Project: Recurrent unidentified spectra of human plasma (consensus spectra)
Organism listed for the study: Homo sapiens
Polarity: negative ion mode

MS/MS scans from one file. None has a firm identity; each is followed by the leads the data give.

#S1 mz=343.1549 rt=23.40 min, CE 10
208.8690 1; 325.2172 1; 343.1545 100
Ion formula probably C20H23O5-. A better scan would help confirm this.

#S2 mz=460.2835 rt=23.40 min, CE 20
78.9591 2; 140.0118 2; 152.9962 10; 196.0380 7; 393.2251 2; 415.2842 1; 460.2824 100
Tentatively the lipid LPE O-18:3 (C23H44NO6P, [M-H]-). Confidence 0.55.
Peak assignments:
78.9591 O3P-
140.0118 C2H7NO4P-
152.9962 C3H6O5P-
196.0380 C5H11NO5P-
460.2824 C23H43NO6P- precursor

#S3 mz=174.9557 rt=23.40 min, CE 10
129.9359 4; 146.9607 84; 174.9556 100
Reads as inorganic or metal-containing ion. Confidence 0.80.
